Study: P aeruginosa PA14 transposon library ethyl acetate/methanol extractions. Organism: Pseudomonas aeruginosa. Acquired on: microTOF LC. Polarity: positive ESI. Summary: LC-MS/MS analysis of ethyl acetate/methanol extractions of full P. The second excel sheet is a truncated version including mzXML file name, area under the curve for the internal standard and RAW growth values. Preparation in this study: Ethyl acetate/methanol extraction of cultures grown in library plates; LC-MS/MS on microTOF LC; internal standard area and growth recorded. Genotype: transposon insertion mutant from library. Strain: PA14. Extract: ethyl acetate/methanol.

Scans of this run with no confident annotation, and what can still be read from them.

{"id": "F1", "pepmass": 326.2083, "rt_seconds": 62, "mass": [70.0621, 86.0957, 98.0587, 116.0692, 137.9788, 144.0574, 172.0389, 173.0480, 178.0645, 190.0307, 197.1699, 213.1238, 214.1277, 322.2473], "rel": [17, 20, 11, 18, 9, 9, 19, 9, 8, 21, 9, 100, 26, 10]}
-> Ion formula probably C16H28N3O4+. (p = 0.58).
Candidates for C16H27N3O4 [M+H]+, with the chance of each: Ile-Pro-Pro, CCC(C)C(N)C(=O)N1CCCC1C(=O)N1CCCC1C(=O)O, p=38%; Leu-Pro-Pro, CC(C)CC(N)C(=O)N1CCCC1C(=O)N1CCCC1C(=O)O, p=12%; not listed, p=50%
Annotated peaks: 86.0957 C5H12N+; 98.0587 C5H8NO+; 116.0692 C5H10NO2+; 172.0389 C10H6NO2+; 178.0645 C13H8N+; 213.1238 C10H17N2O3+

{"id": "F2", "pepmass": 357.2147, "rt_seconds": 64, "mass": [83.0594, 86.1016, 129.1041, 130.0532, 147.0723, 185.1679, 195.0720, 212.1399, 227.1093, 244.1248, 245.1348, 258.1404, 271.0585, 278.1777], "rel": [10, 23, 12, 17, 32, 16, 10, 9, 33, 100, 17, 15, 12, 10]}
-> Ion formula C16H29N4O5+; adduct and structure open. A better scan would help confirm this. Much of the strong signal is not assigned to this ion.

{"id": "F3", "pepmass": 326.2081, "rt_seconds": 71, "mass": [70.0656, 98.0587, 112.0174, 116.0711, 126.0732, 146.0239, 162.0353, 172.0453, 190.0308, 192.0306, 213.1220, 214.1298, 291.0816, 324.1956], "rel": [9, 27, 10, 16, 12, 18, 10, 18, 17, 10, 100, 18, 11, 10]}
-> Ion C16H28N3O4+, likely [M+H]+ of C16H27N3O4; structure open. (p = 0.81).
Candidates for C16H27N3O4 [M+H]+, with the chance of each: Ile-Pro-Pro, CCC(C)C(N)C(=O)N1CCCC1C(=O)N1CCCC1C(=O)O, p=38%; Leu-Pro-Pro, CC(C)CC(N)C(=O)N1CCCC1C(=O)N1CCCC1C(=O)O, p=32%; not listed, p=30%
Annotated peaks: 70.0656 C4H8N+; 98.0587 C5H8NO+; 116.0711 C5H10NO2+; 213.1220 C10H17N2O3+

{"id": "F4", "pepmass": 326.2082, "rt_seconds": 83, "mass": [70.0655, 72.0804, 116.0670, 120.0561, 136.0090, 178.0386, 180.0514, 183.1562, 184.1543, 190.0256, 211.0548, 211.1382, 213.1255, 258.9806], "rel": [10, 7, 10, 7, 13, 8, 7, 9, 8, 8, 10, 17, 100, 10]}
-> Ion C16H28N3O4+, likely [M+H]+ of C16H27N3O4; structure open. (p = 0.76).
Candidates for C16H27N3O4 [M+H]+, with the chance of each: Ile-Pro-Pro, CCC(C)C(N)C(=O)N1CCCC1C(=O)N1CCCC1C(=O)O, p=34%; Leu-Pro-Pro, CC(C)CC(N)C(=O)N1CCCC1C(=O)N1CCCC1C(=O)O, p=33%; not listed, p=33%
Annotated peaks: 70.0655 C4H8N+; 72.0804 C4H10N+; 120.0561 C6H6N3+

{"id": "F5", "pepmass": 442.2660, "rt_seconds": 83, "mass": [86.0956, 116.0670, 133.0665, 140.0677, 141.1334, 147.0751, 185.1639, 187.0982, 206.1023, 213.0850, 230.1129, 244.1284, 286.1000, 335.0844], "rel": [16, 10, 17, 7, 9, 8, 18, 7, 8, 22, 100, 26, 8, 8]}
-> Ion formula probably C20H36N5O6+. A better scan would help confirm this. (p = 0.70).
Annotated peaks: 86.0956 C5H12N+; 133.0665 C9H9O+; 185.1639 C10H21N2O+; 230.1129 C9H16N3O4+; 244.1284 C10H18N3O4+; 286.1000 C11H16N3O6+

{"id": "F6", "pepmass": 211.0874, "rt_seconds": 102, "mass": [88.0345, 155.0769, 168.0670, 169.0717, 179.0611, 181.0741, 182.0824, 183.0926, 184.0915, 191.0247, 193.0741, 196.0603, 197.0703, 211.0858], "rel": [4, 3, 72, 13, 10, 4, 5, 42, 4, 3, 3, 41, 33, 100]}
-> [M+H]+ of C13H10N2O, probably Pyocyanin, C[n+]1c2ccccc2nc2c([O-])cccc21. Class: Diazanaphthalenes. (p = 0.90).
Candidates for C13H10N2O [M+H]+, with the chance of each: Pyocyanin, C[n+]1c2ccccc2nc2c([O-])cccc21, p=90%; not listed, p=10%
Annotated peaks: 179.0611 C12H7N2+ (CH4O lost); 181.0741 C12H9N2+ (CH2O lost); 183.0926 C12H11N2+ (CO lost); 193.0741 C13H9N2+ (H2O lost); 197.0703 C12H9N2O+ (CH2 lost); 211.0858 C13H11N2O+ (precursor)

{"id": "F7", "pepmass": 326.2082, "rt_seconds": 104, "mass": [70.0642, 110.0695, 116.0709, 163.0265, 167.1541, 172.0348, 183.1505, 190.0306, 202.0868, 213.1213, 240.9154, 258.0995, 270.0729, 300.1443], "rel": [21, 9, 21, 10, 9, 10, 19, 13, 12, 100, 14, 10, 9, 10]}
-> Ion C16H28N3O4+, likely [M+H]+ of C16H27N3O4; structure open. (p = 0.83).
Candidates for C16H27N3O4 [M+H]+, with the chance of each: Ile-Pro-Pro, CCC(C)C(N)C(=O)N1CCCC1C(=O)N1CCCC1C(=O)O, p=33%; Leu-Pro-Pro, CC(C)CC(N)C(=O)N1CCCC1C(=O)N1CCCC1C(=O)O, p=31%; not listed, p=36%
Annotated peaks: 70.0642 C4H8N+; 110.0695 C5H8N3+; 116.0709 C5H10NO2+; 167.1541 C10H19N2+; 172.0348 C5H6N3O4+; 183.1505 C10H19N2O+; 213.1213 C10H17N2O3+

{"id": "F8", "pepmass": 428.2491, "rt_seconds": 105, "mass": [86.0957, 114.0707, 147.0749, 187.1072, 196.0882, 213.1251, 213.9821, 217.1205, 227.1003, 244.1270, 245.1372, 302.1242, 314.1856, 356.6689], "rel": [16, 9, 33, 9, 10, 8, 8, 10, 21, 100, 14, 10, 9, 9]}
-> Ion C19H34N5O6+, likely [M+H]+ of C19H33N5O6; structure open. A better scan would help confirm this. (p = 0.76).
Candidates for C19H33N5O6 [M+H]+, with the chance of each: CCC(C)C(NC(=O)C(C)N)C(=O)N1CCCC1C(=O)NC(CCC(N)=O)C(=O)O (in silico), p=9%; CC(C)CC(NC(=O)C(C)N)C(=O)N1CCCC1C(=O)NC(CCC(N)=O)C(=O)O (in silico), p=6%; not listed, p=85%
Annotated peaks: 86.0957 C5H12N+; 187.1072 C8H15N2O3+; 245.1372 C12H21O5+

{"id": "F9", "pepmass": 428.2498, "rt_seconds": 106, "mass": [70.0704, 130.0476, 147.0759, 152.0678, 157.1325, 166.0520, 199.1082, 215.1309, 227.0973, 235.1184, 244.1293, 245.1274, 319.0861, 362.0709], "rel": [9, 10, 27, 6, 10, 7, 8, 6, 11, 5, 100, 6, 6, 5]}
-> Ion C19H34N5O6+, likely [M+H]+ of C19H33N5O6; structure open. A better scan would help confirm this. (p = 0.79).
Candidates for C19H33N5O6 [M+H]+, with the chance of each: CCC(C)C(NC(=O)C(C)N)C(=O)N1CCCC1C(=O)NC(CCC(N)=O)C(=O)O (in silico), p=9%; CC(C)CC(NC(=O)C(C)N)C(=O)N1CCCC1C(=O)NC(CCC(N)=O)C(=O)O (in silico), p=6%; not listed, p=85%
Annotated peaks: 147.0759 C5H11N2O3+; 157.1325 C8H17N2O+; 199.1082 C9H15N2O3+; 227.0973 C5H15N4O6+; 244.1293 C10H18N3O4+

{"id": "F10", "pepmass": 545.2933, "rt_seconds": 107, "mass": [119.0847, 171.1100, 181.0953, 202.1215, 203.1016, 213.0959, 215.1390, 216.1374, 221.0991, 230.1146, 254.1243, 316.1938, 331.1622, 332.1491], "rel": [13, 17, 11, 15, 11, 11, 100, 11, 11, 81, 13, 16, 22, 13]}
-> Ion C23H41N6O9+, likely [M+H]+ of C23H40N6O9; structure open. Class: Carboxylic acids and derivatives. A better scan would help confirm this. (p = 0.93).
Candidates for C23H40N6O9 [M+H]+, with the chance of each: CC(C)C(NC(=O)C1CCCN1C(=O)C(NC(=O)C(CCC(N)=O)NC(=O)C(N)C(C)O)C(C)O)C(=O)O (in silico), p=19%; not listed, p=81%
Annotated peaks: 119.0847 C9H11+; 202.1215 C13H16NO+; 215.1390 C10H19N2O3+; 216.1374 C14H18NO+; 230.1146 C9H16N3O4+; 331.1622 C13H23N4O6+

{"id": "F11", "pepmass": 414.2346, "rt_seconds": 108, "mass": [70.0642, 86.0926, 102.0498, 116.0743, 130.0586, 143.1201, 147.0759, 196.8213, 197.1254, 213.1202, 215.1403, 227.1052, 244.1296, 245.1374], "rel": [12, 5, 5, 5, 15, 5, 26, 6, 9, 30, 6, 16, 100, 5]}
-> Ion C18H32N5O6+, likely [M+H]+ of C18H31N5O6; structure open. (p = 0.90).
Candidates for C18H31N5O6 [M+H]+, with the chance of each: CCC(C)C(NC(=O)CN)C(=O)N1CCCC1C(=O)NC(CCC(N)=O)C(=O)O (in silico), p=11%; CC(C)CC(NC(=O)CN)C(=O)N1CCCC1C(=O)NC(CCC(N)=O)C(=O)O (in silico), p=10%; not listed, p=79%
Annotated peaks: 70.0642 C4H8N+; 147.0759 C5H11N2O3+; 197.1254 C5H17N4O4+; 213.1202 C5H17N4O5+; 215.1403 C10H19N2O3+; 244.1296 C10H18N3O4+; 245.1374 C12H21O5+

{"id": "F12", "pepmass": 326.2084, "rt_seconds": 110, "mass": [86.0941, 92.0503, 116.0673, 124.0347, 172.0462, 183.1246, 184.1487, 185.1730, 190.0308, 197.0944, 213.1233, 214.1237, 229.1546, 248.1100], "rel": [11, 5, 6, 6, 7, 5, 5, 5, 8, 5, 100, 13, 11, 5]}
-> Ion formula probably C16H28N3O4+. A better scan would help confirm this. (p = 0.76).
Candidates for C16H27N3O4 [M+H]+, with the chance of each: Ile-Pro-Pro, CCC(C)C(N)C(=O)N1CCCC1C(=O)N1CCCC1C(=O)O, p=25%; Leu-Pro-Pro, CC(C)CC(N)C(=O)N1CCCC1C(=O)N1CCCC1C(=O)O, p=25%; not listed, p=50%
Annotated peaks: 92.0503 C6H6N+; 197.0944 C14H13O+; 213.1233 C10H17N2O3+; 214.1237 C14H16NO+; 229.1546 C11H21N2O3+ (C5H7NO lost)

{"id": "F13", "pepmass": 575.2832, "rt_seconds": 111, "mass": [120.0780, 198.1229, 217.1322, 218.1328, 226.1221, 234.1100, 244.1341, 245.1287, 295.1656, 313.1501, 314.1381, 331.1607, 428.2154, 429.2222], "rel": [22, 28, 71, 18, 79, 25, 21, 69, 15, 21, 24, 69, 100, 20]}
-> Likely NC(=O)CCC(NC(=O)C1CCCN1C(=O)C1CCCN1C(=O)C(N)Cc1ccccc1)C(=O)NC(CO)C(=O)O or a close isomer (C27H38N6O8, [M+H]+). (p = 0.73).
Candidates for C27H38N6O8 [M+H]+, with the chance of each: NC(=O)CCC(NC(=O)C1CCCN1C(=O)C1CCCN1C(=O)C(N)Cc1ccccc1)C(=O)NC(CO)C(=O)O, p=73%; not listed, p=27%
Annotated peaks: 198.1229 C9H16N3O2+; 217.1322 C13H17N2O+; 226.1221 C15H16NO+; 244.1341 C15H18NO2+; 245.1287 C14H17N2O2+

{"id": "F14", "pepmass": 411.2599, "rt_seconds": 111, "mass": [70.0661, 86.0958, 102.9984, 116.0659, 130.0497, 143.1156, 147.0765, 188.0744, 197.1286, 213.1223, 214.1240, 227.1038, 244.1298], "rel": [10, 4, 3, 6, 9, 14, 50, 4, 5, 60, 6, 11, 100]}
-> Likely CC(C)C(N)C(=O)NC(C(=O)N1CCCC1C(=O)N1CCCC1C(=O)O)C(C)C or a close isomer (C20H34N4O5, [M+H]+). Class: Polypeptides. (p = 0.70).
Candidates for C20H34N4O5 [M+H]+, with the chance of each: CC(C)C(N)C(=O)NC(C(=O)N1CCCC1C(=O)N1CCCC1C(=O)O)C(C)C, p=70%; not listed, p=30%
Annotated peaks: 70.0661 C4H8N+; 86.0958 C5H12N+; 130.0497 C5H8NO3+; 147.0765 C5H11N2O3+; 197.1286 C10H17N2O2+; 213.1223 C10H17N2O3+; 227.1038 C10H15N2O4+; 244.1298 C10H18N3O4+

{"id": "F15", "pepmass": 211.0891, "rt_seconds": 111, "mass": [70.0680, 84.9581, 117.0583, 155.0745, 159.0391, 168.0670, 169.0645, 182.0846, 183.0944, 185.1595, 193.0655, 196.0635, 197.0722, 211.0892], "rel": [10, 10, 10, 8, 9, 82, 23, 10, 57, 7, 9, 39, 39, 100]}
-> [M+H]+ of C13H10N2O, probably Pyocyanin, C[n+]1c2ccccc2nc2c([O-])cccc21. (p = 0.72).
Candidates, with the chance of each: Pyocyanin, C[n+]1c2ccccc2nc2c([O-])cccc21 as [M+H]+, p=72%; C[n+]1c2ccccc2nc2cc(O)ccc21 as [M]+, p=9%; not listed, p=19%
Annotated peaks: 169.0645 C12H9O+ (CH2N2 lost); 197.0722 C12H9N2O+ (CH2 lost)

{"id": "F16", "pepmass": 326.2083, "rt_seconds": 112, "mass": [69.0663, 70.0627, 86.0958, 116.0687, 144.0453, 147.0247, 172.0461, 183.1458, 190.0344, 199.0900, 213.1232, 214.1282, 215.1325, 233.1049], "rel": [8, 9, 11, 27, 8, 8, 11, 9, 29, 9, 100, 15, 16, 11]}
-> Ion formula probably C16H28N3O4+. (p = 0.59).
Candidates for C16H27N3O4 [M+H]+, with the chance of each: Ile-Pro-Pro, CCC(C)C(N)C(=O)N1CCCC1C(=O)N1CCCC1C(=O)O, p=31%; Leu-Pro-Pro, CC(C)CC(N)C(=O)N1CCCC1C(=O)N1CCCC1C(=O)O, p=20%; not listed, p=49%
Annotated peaks: 86.0958 C5H12N+; 116.0687 C5H10NO2+; 144.0453 C9H6NO+; 213.1232 C10H17N2O3+

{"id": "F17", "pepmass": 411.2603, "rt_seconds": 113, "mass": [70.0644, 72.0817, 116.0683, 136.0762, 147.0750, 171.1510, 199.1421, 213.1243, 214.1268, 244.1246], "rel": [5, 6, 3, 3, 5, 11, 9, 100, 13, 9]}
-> [M+H]+ of C20H34N4O5; a weak lead is CC(C)C(N)C(=O)NC(C(=O)N1CCCC1C(=O)N1CCCC1C(=O)O)C(C)C or something close to it. Class: Polypeptides. A better scan would help confirm this. (p = 0.60).
Candidates for C20H34N4O5 [M+H]+, with the chance of each: CC(C)C(N)C(=O)NC(C(=O)N1CCCC1C(=O)N1CCCC1C(=O)O)C(C)C, p=60%; not listed, p=40%
Annotated peaks: 70.0644 C4H8N+; 72.0817 C4H10N+; 147.0750 C5H11N2O3+; 171.1510 C9H19N2O+; 199.1421 C10H19N2O2+; 213.1243 C10H17N2O3+

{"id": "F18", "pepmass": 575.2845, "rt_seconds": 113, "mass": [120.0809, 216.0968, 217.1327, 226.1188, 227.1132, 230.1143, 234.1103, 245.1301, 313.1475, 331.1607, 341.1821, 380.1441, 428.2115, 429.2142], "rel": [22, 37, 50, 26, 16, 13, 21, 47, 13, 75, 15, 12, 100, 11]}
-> Likely NC(=O)CCC(NC(=O)C1CCCN1C(=O)C1CCCN1C(=O)C(N)Cc1ccccc1)C(=O)NC(CO)C(=O)O or a close isomer (C27H38N6O8, [M+H]+). Class: Polypeptides. A better scan would help confirm this. (p = 0.72).
Candidates for C27H38N6O8 [M+H]+, with the chance of each: NC(=O)CCC(NC(=O)C1CCCN1C(=O)C1CCCN1C(=O)C(N)Cc1ccccc1)C(=O)NC(CO)C(=O)O, p=72%; not listed, p=28%
Annotated peaks: 120.0809 C8H10N+; 216.0968 C8H14N3O4+; 217.1327 C13H17N2O+; 226.1188 C10H16N3O3+; 230.1143 C9H16N3O4+; 380.1441 C17H22N3O7+

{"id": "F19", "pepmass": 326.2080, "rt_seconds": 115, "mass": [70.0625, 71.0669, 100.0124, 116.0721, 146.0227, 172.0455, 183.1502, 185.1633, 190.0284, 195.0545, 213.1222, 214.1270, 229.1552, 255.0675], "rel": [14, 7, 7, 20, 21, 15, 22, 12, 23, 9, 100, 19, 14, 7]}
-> Ion formula probably C16H28N3O4+. (p = 0.58).
Candidates for C16H27N3O4 [M+H]+, with the chance of each: Ile-Pro-Pro, CCC(C)C(N)C(=O)N1CCCC1C(=O)N1CCCC1C(=O)O, p=38%; Leu-Pro-Pro, CC(C)CC(N)C(=O)N1CCCC1C(=O)N1CCCC1C(=O)O, p=12%; not listed, p=50%
Annotated peaks: 116.0721 C5H10NO2+; 183.1502 C10H19N2O+; 185.1633 C10H21N2O+; 213.1222 C10H17N2O3+; 229.1552 C11H21N2O3+ (C5H7NO lost)

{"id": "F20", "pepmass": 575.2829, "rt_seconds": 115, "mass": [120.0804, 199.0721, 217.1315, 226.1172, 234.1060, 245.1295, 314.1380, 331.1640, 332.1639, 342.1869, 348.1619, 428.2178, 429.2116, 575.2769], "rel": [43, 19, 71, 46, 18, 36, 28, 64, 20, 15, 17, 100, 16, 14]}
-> Likely NC(=O)CCC(NC(=O)C1CCCN1C(=O)C1CCCN1C(=O)C(N)Cc1ccccc1)C(=O)NC(CO)C(=O)O or a close isomer (C27H38N6O8, [M+H]+). Class: Polypeptides. (p = 0.72).
Candidates for C27H38N6O8 [M+H]+, with the chance of each: NC(=O)CCC(NC(=O)C1CCCN1C(=O)C1CCCN1C(=O)C(N)Cc1ccccc1)C(=O)NC(CO)C(=O)O, p=72%; not listed, p=28%
Annotated peaks: 120.0804 C8H10N+; 234.1060 C8H16N3O5+; 575.2769 C27H39N6O8+ (precursor)

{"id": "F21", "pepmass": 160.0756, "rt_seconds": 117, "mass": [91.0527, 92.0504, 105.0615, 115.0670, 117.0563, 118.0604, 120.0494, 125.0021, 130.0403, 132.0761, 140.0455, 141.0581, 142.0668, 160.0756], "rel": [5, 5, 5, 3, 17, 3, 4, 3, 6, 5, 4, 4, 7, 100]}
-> Ion C10H10NO+, likely [M+H]+ of C10H9NO; structure open. (p = 0.87).
Candidates for C10H9NO [M+H]+, with the chance of each: 1-methyl-2-quinolinone, Cn1c(=O)ccc2ccccc21, p=22%; Hydroxymethylquinoline, Cc1cc(O)c2ccccc2n1, p=4%; 1,5-dihydro-1-benzazepin-4-one, O=C1C=CNc2ccccc2C1, p=4%; not listed, p=70%
Annotated peaks: 91.0527 C7H7+ (C3H3NO lost); 92.0504 C6H6N+ (C4H4O lost); 142.0668 C10H8N+ (H2O lost); 160.0756 C10H10NO+ (precursor)

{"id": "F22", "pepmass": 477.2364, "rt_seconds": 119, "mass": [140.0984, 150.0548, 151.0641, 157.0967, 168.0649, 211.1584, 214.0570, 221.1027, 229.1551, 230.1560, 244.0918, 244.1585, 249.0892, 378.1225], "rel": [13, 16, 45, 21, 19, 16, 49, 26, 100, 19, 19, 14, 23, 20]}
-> Ion C20H37N4O7S+, likely [M+H]+ of C20H36N4O7S; structure open. A better scan would help confirm this. (p = 0.79).
Candidates for C20H36N4O7S [M+H]+, with the chance of each: CCC(C)C(NC(=O)C1CCCN1C(=O)C(CCS(C)=O)NC(=O)C(N)C(C)O)C(=O)O (in silico), p=7%; CC(C)CC(NC(=O)C1CCCN1C(=O)C(CCS(C)=O)NC(=O)C(N)C(C)O)C(=O)O (in silico), p=3%; not listed, p=90%
Annotated peaks: 150.0548 C8H8NO2+; 157.0967 C7H13N2O2+; 168.0649 C8H10NO3+; 229.1551 C11H21N2O3+

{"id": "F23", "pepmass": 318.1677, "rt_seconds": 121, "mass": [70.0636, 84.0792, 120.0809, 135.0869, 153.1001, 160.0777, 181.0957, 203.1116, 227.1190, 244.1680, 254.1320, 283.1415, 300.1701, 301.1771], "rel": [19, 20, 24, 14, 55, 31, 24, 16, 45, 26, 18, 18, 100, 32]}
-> Ion formula probably C18H24NO4+. A better scan would help confirm this. Much of the strong signal is not assigned to this ion.

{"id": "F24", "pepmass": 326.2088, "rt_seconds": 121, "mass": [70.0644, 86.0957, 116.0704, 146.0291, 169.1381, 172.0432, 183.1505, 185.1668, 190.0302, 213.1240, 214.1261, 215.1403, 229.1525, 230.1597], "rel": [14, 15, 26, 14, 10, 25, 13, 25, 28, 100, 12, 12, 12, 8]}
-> Ion formula probably C16H28N3O4+. (p = 0.58).
Candidates for C16H27N3O4 [M+H]+, with the chance of each: Ile-Pro-Pro, CCC(C)C(N)C(=O)N1CCCC1C(=O)N1CCCC1C(=O)O, p=32%; Leu-Pro-Pro, CC(C)CC(N)C(=O)N1CCCC1C(=O)N1CCCC1C(=O)O, p=20%; not listed, p=48%
Annotated peaks: 70.0644 C4H8N+; 86.0957 C5H12N+; 116.0704 C5H10NO2+; 183.1505 C10H19N2O+; 185.1668 C10H21N2O+; 213.1240 C10H17N2O3+; 215.1403 C10H19N2O3+; 229.1525 C11H21N2O3+ (C5H7NO lost)

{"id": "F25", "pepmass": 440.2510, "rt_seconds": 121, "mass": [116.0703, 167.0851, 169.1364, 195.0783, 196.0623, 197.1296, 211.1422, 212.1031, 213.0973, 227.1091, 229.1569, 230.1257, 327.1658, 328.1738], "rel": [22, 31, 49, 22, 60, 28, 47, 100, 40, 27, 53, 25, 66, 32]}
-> Ion C20H34N5O6+, likely [M+H]+ of C20H33N5O6; structure open. A better scan would help confirm this. (p = 0.87).
Candidates for C20H33N5O6 [M+H]+, with the chance of each: CCC(C)C(N)C(=O)N1CCCC1C(=O)NC(CC(N)=O)C(=O)N1CCCC1C(=O)O (in silico), p=5%; CC(C)CC(N)C(=O)N1CCCC1C(=O)NC(CC(N)=O)C(=O)N1CCCC1C(=O)O (in silico), p=5%; not listed, p=90%
Annotated peaks: 116.0703 C5H10NO2+; 167.0851 C13H11+; 197.1296 C10H17N2O2+; 212.1031 C9H14N3O3+; 213.0973 C8H13N4O3+; 227.1091 C15H15O2+; 230.1257 C8H16N5O3+; 327.1658 C14H23N4O5+

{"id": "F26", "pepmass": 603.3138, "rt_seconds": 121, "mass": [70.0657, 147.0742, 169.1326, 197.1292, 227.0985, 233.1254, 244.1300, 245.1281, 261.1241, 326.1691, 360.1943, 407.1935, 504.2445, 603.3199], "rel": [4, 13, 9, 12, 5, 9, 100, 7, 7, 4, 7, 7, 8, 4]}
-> Likely CC(C)C(N)C(=O)N1CCCC1C(=O)NC(Cc1ccc(O)cc1)C(=O)N1CCCC1C(=O)NC(CCC(N)=O)C(=O)O or a close isomer (C29H42N6O8, [M+H]+). Class: Polypeptides. (p = 0.76).
Candidates for C29H42N6O8 [M+H]+, with the chance of each: CC(C)C(N)C(=O)N1CCCC1C(=O)NC(Cc1ccc(O)cc1)C(=O)N1CCCC1C(=O)NC(CCC(N)=O)C(=O)O, p=76%; not listed, p=24%
Annotated peaks: 70.0657 C4H8N+; 169.1326 C9H17N2O+; 197.1292 C10H17N2O2+; 227.0985 C5H15N4O6+; 233.1254 C8H17N4O4+; 244.1300 C10H18N3O4+; 245.1281 C14H17N2O2+; 261.1241 C14H17N2O3+; 504.2445 C24H34N5O7+ (C5H9NO lost); 603.3199 C29H43N6O8+ (precursor)

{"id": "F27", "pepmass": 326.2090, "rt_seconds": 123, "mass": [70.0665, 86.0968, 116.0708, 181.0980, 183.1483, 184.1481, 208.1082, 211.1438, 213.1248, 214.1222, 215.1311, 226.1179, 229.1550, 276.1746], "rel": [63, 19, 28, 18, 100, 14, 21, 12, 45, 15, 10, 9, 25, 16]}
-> Ion C16H28N3O4+, likely [M+H]+ of C16H27N3O4; structure open. (p = 0.76).
Candidates for C16H27N3O4 [M+H]+, with the chance of each: Ile-Pro-Pro, CCC(C)C(N)C(=O)N1CCCC1C(=O)N1CCCC1C(=O)O, p=31%; Leu-Pro-Pro, CC(C)CC(N)C(=O)N1CCCC1C(=O)N1CCCC1C(=O)O, p=17%; Pro-Ile-Pro, CCC(C)C(NC(=O)C1CCCN1)C(=O)N1CCCC1C(=O)O, p=12%; Pro-Leu-Pro, CC(C)CC(NC(=O)C1CCCN1)C(=O)N1CCCC1C(=O)O, p=10%; not listed, p=30%
Annotated peaks: 70.0665 C4H8N+; 86.0968 C5H12N+; 116.0708 C5H10NO2+; 181.0980 C9H13N2O2+; 183.1483 C10H19N2O+; 208.1082 C10H14N3O2+; 211.1438 C11H19N2O2+; 213.1248 C10H17N2O3+; 214.1222 C14H16NO+; 226.1179 C10H16N3O3+; 229.1550 C11H21N2O3+ (C5H7NO lost)

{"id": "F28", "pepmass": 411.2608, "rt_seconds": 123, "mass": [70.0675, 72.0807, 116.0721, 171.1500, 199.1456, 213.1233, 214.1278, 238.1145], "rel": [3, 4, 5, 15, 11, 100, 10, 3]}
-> [M+H]+ of C20H34N4O5; a weak lead is CC(C)C(N)C(=O)NC(C(=O)N1CCCC1C(=O)N1CCCC1C(=O)O)C(C)C or something close to it. A better scan would help confirm this. (p = 0.54).
Candidates for C20H34N4O5 [M+H]+, with the chance of each: CC(C)C(N)C(=O)NC(C(=O)N1CCCC1C(=O)N1CCCC1C(=O)O)C(C)C, p=54%; not listed, p=46%
Annotated peaks: 116.0721 C5H10NO2+; 171.1500 C9H19N2O+; 199.1456 C10H19N2O2+; 213.1233 C10H17N2O3+

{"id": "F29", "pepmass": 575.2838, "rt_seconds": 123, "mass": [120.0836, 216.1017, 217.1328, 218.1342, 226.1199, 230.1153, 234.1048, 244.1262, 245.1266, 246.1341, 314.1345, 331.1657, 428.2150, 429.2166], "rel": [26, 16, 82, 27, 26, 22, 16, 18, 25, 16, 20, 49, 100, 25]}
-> Ion formula probably C27H39N6O8+. A better scan would help confirm this. (p = 0.69).
Candidates for C27H38N6O8 [M+H]+, with the chance of each: NC(=O)CCC(NC(=O)C1CCCN1C(=O)C1CCCN1C(=O)C(N)Cc1ccccc1)C(=O)NC(CO)C(=O)O, p=48%; not listed, p=52%
Annotated peaks: 216.1017 C13H14NO2+; 217.1328 C13H17N2O+; 234.1048 C15H12N3+; 244.1262 C5H18N5O6+; 314.1345 C13H20N3O6+
